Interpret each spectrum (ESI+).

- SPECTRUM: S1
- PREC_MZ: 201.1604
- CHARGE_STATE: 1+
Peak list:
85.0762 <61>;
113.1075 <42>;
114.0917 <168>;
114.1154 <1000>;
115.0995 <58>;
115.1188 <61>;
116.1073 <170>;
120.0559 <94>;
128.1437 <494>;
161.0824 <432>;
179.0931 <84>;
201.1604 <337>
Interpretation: By mass alone: 128.1437 C8H18N+, 116.1073 C6H14NO+, 114.0917 C6H12NO+, 85.0762 C4H9N2+. Eluted at 465 s.

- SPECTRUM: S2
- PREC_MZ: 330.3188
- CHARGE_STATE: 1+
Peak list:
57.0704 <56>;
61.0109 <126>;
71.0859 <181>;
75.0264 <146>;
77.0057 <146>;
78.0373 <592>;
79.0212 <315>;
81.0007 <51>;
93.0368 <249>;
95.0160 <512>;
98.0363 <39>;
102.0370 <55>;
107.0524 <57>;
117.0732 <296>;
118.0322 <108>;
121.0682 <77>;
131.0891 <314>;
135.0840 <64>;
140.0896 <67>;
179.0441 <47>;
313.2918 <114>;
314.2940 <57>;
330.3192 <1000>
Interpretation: Mass differences fit NH3 to 313.2918. By mass alone: 71.0859 C5H11+, 57.0704 C4H9+. Eluted at 502 s.

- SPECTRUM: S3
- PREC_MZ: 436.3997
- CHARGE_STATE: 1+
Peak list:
57.0704 <910> = C4H9+;
58.0739 <52>;
59.0497 <444> = C3H7O+;
69.0702 <50> = C5H9+;
71.0859 <1000> = C5H11+;
72.0893 <52>;
85.1014 <690> = C6H13+;
97.1015 <52> = C7H13+;
99.1171 <51> = C7H15+;
111.1172 <59> = C8H15+;
117.0916 <161> = C6H13O2+;
133.0867 <74>;
148.9970 <44>;
159.0335 <43>;
198.7755 <47>;
227.2374 <85> = C15H31O+;
239.1492 <118>;
244.0244 <41>;
285.2789 <94>;
398.3719 <53>
Interpretation: [M+NH4]+ of C24H50O5; a weak lead is CCCCCCCCCCCCOCC(C)OCC(C)OCC(C)OCC(C)O or something close to it. Class: Organooxygen compounds. Confidence 0.56. Eluted at 490 s.
Candidates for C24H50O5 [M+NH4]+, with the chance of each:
- CCCCCCCCCCCCOCC(C)OCC(C)OCC(C)OCC(C)O: 0.56
- 2-[2-[2-(2-dodecoxypropoxy)propoxy]propoxy]propan-1-ol, CCCCCCCCCCCCOC(C)COC(C)COC(C)COC(C)CO: 0.21
- other: 0.23

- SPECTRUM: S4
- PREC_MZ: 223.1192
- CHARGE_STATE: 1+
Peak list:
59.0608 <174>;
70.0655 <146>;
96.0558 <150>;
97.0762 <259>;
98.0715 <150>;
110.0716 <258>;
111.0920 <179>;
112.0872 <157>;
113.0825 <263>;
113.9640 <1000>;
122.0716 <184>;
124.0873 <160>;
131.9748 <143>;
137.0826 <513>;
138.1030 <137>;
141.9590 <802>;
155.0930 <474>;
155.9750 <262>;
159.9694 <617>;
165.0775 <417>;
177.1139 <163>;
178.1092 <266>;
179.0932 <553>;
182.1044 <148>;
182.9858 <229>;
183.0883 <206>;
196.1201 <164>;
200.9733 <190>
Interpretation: Mass differences fit CH2O2 to 177.1139. By mass alone: 155.0930 C6H11N4O+, 138.1030 C7H12N3+, 137.0826 C6H9N4+, 124.0873 C6H10N3+, 122.0716 C6H8N3+, 113.0825 C4H9N4+, 112.0872 C5H10N3+, 111.0920 C6H11N2+, 110.0716 C5H8N3+, 98.0715 C4H8N3+, 97.0762 C5H9N2+, 96.0558 C4H6N3+, 70.0655 C4H8N+, 59.0608 C2H7N2+. Often a marker: 110.0716 (histidine immonium); isomers are possible. Eluted at 486 s.

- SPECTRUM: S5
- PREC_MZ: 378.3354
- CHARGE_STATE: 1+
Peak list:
57.0704 <79> = C4H9+;
64.0163 <36> = C2H3NNa+;
69.0702 <112> = C5H9+;
71.0858 <53> = C5H11+;
73.0287 <58> = C3H5O2+;
81.0702 <51> = C6H9+;
83.0858 <68> = C6H11+;
85.1013 <46> = C6H13+;
87.0442 <117> = C4H7O2+;
89.0599 <404>;
95.0856 <96> = C7H11+;
97.1013 <76> = C7H13+;
99.0442 <38> = C5H7O2+;
107.0703 <44>;
109.1014 <132> = C8H13+;
111.0805 <40> = C7H11O+;
111.1171 <36> = C8H15+;
123.0806 <65> = C8H11O+;
123.1173 <45> = C9H15+;
133.0862 <149>;
135.1176 <55> = C10H15+;
139.0757 <63>;
151.0967 <99>;
195.1234 <171>;
332.2923 <208> = C20H39NNaO+ loss of C2H6O;
333.2963 <56>;
361.3104 <43>;
378.3346 <1000> = C22H45NNaO2+ (precursor)
Interpretation: Likely formula C22H45NO2 ([M+Na]+, ion C22H45NNaO2+). Class: Fatty Acyls. Another ion of the same compound would help confirm this. Confidence 0.86. Eluted at 458 s.

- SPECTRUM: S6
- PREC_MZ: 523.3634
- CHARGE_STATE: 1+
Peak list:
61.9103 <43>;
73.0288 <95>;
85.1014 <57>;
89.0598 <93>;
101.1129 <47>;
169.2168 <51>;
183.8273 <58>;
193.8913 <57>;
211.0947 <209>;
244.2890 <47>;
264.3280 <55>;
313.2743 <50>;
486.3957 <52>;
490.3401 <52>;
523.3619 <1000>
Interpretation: By mass alone: 89.0598 C4H9O2+, 85.1014 C6H13+, 73.0288 C3H5O2+. Often a marker: 89.0598 (polyethylene glycol unit); isomers are possible. Eluted at 472 s.

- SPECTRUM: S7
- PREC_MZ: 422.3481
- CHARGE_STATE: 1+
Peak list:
57.0704 <218> = C4H9+;
59.0497 <180> = C3H7O+;
69.0702 <85> = C5H9+;
71.0859 <312> = C5H11+;
77.0600 <132> = C3H9O2+;
83.0858 <41> = C6H11+;
85.1013 <64> = C6H13+;
87.0442 <560> = C4H7O2+;
89.0599 <356>;
99.0806 <75> = C6H11O+;
103.0391 <369> = C4H7O3+;
103.0756 <101> = C5H11O2+;
107.0705 <66> = C4H11O3+;
109.1014 <177> = C8H13+;
113.0963 <311> = C7H13O+;
127.1121 <350> = C8H15O+;
133.0864 <131>;
141.1275 <68> = C9H17O+;
149.0237 <1000>;
151.0968 <51> = C6H15O4+;
163.0967 <869> = C7H15O4+;
164.1004 <49>;
167.0342 <52>;
175.0969 <51> = C8H15O4+;
191.0919 <259> = C8H15O5+;
209.1024 <502> = C8H17O6+;
210.1060 <41>;
239.1493 <122> = C10H23O6+
Interpretation: Likely formula C22H44O6 ([M+NH4]+, ion C22H48NO6+). Confidence 0.88. Eluted at 451 s.

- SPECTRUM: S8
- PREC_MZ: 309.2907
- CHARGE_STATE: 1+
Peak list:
57.0704 <94> = C4H9+;
69.0703 <52> = C5H9+;
71.0858 <115> = C5H11+;
73.0399 <67> = C2H5N2O+;
83.0857 <73> = C6H11+;
95.0856 <56> = C7H11+;
97.1013 <44> = C7H13+;
109.1014 <80> = C8H13+;
158.1541 <162> = C9H20NO+;
270.2794 <1000> = C17H36NO+ loss of C2HN;
309.2903 <510> = C19H37N2O+ (precursor)
Interpretation: Tentative composition C19H37N2O+. Another ion of the same compound would help confirm this. Confidence 0.51. Eluted at 459 s.

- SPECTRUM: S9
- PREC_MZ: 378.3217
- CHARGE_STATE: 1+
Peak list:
57.0704 <88> = C4H9+;
71.0859 <75> = C5H11+;
87.0442 <509> = C4H7O2+;
89.0598 <597>;
95.0857 <52> = C7H11+;
103.0391 <1000> = C4H7O3+;
104.0425 <44>;
107.0705 <381> = C4H11O3+;
109.1015 <49> = C8H13+;
119.0706 <402> = C5H11O3+;
120.0741 <50>;
123.0809 <111> = C8H11O+;
133.0862 <188>;
147.0656 <358> = C6H11O4+;
151.0969 <57> = C6H15O4+;
165.0761 <370> = C6H13O5+;
195.1235 <268> = C8H19O5+
Interpretation: Tentative composition C20H44NO5+. The call may need more than this one scan. Confidence 0.55. Eluted at 448 s.

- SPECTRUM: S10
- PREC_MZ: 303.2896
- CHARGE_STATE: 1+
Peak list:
57.0704 <754> = C4H9+;
59.0497 <175> = C3H7O+;
59.8939 <52>;
65.0184 <48>;
71.0859 <667> = C5H11+;
83.0857 <53> = C6H11+;
85.1014 <420> = C6H13+;
90.9768 <1000>;
91.8914 <61>;
92.8637 <48>;
94.0822 <49>;
99.9115 <51>;
199.7635 <58>;
272.8982 <58>
Interpretation: Composition C18H39O3+; not identified further. Class: Organooxygen compounds. Confidence 0.99. Eluted at 466 s.

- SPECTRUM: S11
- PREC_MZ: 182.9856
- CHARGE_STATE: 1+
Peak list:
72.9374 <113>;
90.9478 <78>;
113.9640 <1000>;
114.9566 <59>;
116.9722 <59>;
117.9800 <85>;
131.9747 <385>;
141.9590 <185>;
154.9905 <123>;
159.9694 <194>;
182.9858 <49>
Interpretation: Likely inorganic or metal-containing ion. Confidence 0.80. Eluted at 455 s.

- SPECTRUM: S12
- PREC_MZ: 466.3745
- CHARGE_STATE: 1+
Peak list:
57.0704 <136> = C4H9+;
59.0496 <76> = C3H7O+;
71.0859 <122> = C5H11+;
81.0700 <57> = C6H9+;
83.0858 <58> = C6H11+;
87.0442 <504> = C4H7O2+;
89.0599 <1000>;
90.0632 <62>;
91.8906 <118>;
95.0858 <73> = C7H11+;
103.0392 <896> = C4H7O3+;
103.0755 <100> = C5H11O2+;
105.0699 <93> = C8H9+;
107.0705 <101> = C4H11O3+;
121.0864 <364> = C5H13O3+;
131.0708 <388> = C6H11O3+;
133.0863 <905>;
147.0656 <131> = C6H11O4+;
149.0234 <63>;
151.0967 <98> = C6H15O4+;
177.1126 <85>;
207.1231 <436> = C9H19O5+;
208.1260 <56>;
235.1182 <320> = C10H19O6+;
253.1286 <429> = C10H21O7+;
254.1318 <79>;
283.1753 <256> = C12H27O7+;
357.1487 <117>
Interpretation: Likely formula C24H48O7 ([M+NH4]+, ion C24H52NO7+). Confidence 0.81. Eluted at 449 s.

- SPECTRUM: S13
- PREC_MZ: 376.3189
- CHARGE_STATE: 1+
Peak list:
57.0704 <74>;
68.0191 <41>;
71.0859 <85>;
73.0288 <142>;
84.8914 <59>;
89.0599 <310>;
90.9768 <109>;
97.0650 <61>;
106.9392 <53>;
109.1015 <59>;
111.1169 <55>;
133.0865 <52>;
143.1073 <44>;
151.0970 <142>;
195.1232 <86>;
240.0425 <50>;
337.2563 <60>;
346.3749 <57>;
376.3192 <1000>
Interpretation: By mass alone: 151.0970 C6H15O4+, 143.1073 C8H15O2+, 133.0865 C6H13O3+, 111.1169 C8H15+, 109.1015 C8H13+, 97.0650 C6H9O+, 89.0599 C4H9O2+, 73.0288 C3H5O2+, 71.0859 C5H11+, 57.0704 C4H9+. Often a marker: 133.0865 (polyethylene glycol unit), 89.0599 (polyethylene glycol unit); isomers are possible. Eluted at 466 s.

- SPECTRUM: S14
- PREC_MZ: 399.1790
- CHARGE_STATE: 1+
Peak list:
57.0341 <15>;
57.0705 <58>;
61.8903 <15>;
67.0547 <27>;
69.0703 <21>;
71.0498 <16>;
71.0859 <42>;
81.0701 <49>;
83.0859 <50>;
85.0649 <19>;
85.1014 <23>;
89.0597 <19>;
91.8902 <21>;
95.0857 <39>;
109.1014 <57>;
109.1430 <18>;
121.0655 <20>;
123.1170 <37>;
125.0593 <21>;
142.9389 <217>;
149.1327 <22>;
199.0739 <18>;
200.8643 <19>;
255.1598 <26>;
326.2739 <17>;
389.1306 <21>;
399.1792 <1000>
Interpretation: By mass alone: 149.1327 C11H17+, 123.1170 C9H15+, 121.0655 C8H9O+, 109.1014 C8H13+, 95.0857 C7H11+, 89.0597 C4H9O2+, 85.1014 C6H13+, 85.0649 C5H9O+, 83.0859 C6H11+, 81.0701 C6H9+, 71.0859 C5H11+, 71.0498 C4H7O+, 69.0703 C5H9+, 67.0547 C5H7+, 57.0705 C4H9+, 57.0341 C3H5O+. Eluted at 459 s.

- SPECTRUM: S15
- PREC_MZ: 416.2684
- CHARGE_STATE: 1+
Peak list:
57.0704 <282> = C4H9+;
69.0703 <96> = C5H9+;
71.0859 <277> = C5H11+;
83.0856 <54> = C6H11+;
85.1013 <203> = C6H13+;
89.0598 <1000> = C4H9O2+;
90.0632 <48>;
97.1013 <43> = C7H13+;
107.0704 <77> = C4H11O3+;
111.1167 <51> = C8H15+;
119.0858 <617> = C9H11+;
120.0891 <176>;
133.0863 <334> = C6H13O3+;
135.0806 <56> = C9H11O+;
149.0235 <118>;
151.0968 <858> = C6H15O4+;
152.1001 <69>;
319.2845 <729> = C18H39O4+ loss of H3NO3S;
320.2880 <141>
Interpretation: [M+NH4]+ of C18H38O7S; a weak lead is 2-[2-(2-dodecoxyethoxy)ethoxy]ethyl hydrogen sulfate, CCCCCCCCCCCCOCCOCCOCCOS(=O)(=O)O or something close to it. Class: Organic sulfuric acids and derivatives. Confidence 0.65. Eluted at 469 s.
Candidates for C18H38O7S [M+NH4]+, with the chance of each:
- 2-[2-(2-dodecoxyethoxy)ethoxy]ethyl hydrogen sulfate, CCCCCCCCCCCCOCCOCCOCCOS(=O)(=O)O: 0.65
- other: 0.35

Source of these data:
MS platform: Q Exactive
Run type: blank
Title: Nicotine Feeding Response Metabolomics
